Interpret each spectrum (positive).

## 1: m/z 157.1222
55.0547 39 "C4H7+ (loss of C5H10O2)" / 69.0702 100 "C5H9+ (loss of C4H8O2)" / 81.0700 46 "C6H9+ (loss of C3H8O2)" / 93.0699 37 "C7H9+ (loss of C2H8O2)" / 95.0855 32 "C7H11+ (loss of C2H6O2)" / 97.0648 24 "C6H9O+ (loss of C3H8O)" / 97.1012 57 "C7H13+ (loss of C2H4O2)" / 111.1168 15 "C8H15+ (loss of CH2O2)" / 121.1011 41 / 139.1117 45 "C9H15O+ (loss of H2O)"
Annotation: Tentatively Delta-nonalactone, CCCCC1CCCC(=O)O1 or a related isomer (C9H16O2, [M+H]+). Likely class: Lactones. Estimated probability 0.50. It comes off at 420 s.
Chance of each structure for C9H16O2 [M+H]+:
- Delta-nonalactone, CCCCC1CCCC(=O)O1, p=0.14
- -Nonanolactone, CCCCCC1CCC(=O)O1, p=0.14
- 3-Methyl-4-octanolide, CCCCC1OC(=O)CC1C, p=0.05
- 4-Hydroxynonenal, CCCCCC(O)C=CC=O, p=0.03
- something else, p=0.64

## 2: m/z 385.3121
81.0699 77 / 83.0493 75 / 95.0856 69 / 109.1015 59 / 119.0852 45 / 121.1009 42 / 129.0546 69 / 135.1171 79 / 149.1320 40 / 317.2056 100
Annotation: Low-mass fragments fit 149.1320 C11H17+, 135.1171 C10H15+, 129.0546 C6H9O3+, 119.0852 C9H11+, 109.1015 C8H13+, 95.0856 C7H11+, 83.0493 C5H7O+, 81.0699 C6H9+. It comes off at 429 s.

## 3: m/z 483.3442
125.8631 4 / 155.0100 10 / 165.0882 29 "C8H14NaO2+" / 180.1535 5 / 365.9424 5 / 465.3331 14 "C29H46NaO3+ (loss of H2O)" / 483.3421 100 "C29H48NaO4+ (precursor)"
Annotation: Best ion formula, uncertain: C29H48NaO4+. Estimated probability 0.72. It comes off at 442 s.
Chance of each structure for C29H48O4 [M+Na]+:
- 13'-carboxy-alpha-tocopherol, Cc1c(C)c2c(c(C)c1O)CCC(C)(CCCC(C)CCCC(C)CCCC(C)C(=O)O)O2, p=0.14
- something else, p=0.86

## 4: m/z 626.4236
101.9057 7 / 226.0686 54 "C8H13NNaO5+" / 336.1781 15 "C16H27NNaO5+" / 354.1885 100 "C16H29NNaO6+" / 544.0092 8 / 624.7950 9 / 626.4240 82 "C32H61NNaO9+ (precursor)"
Annotation: Best ion formula, uncertain: C32H61NNaO9+. Another ion of the same compound would help confirm this. Estimated probability 0.70. It comes off at 460 s.

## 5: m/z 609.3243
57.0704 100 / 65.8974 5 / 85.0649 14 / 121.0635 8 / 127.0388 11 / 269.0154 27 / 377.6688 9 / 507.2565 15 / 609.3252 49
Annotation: Low-mass fragments fit 127.0388 C6H7O3+, 85.0649 C5H9O+. It comes off at 463 s.

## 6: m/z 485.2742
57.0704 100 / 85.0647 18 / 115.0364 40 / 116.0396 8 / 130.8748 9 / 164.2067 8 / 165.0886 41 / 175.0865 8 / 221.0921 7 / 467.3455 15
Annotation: Low-mass fragments fit 85.0647 C5H9O+, 57.0704 C4H9+. It comes off at 464 s.

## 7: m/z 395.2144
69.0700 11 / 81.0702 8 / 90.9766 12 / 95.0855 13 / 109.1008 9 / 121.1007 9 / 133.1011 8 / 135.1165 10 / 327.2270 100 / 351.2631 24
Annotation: Low-mass fragments fit 135.1165 C10H15+, 133.1011 C10H13+, 109.1008 C8H13+, 95.0855 C7H11+, 81.0702 C6H9+, 69.0700 C5H9+. It comes off at 509 s.

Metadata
Source given for the study: environmental samples
Mass spectrometer: Q Exactive
Method: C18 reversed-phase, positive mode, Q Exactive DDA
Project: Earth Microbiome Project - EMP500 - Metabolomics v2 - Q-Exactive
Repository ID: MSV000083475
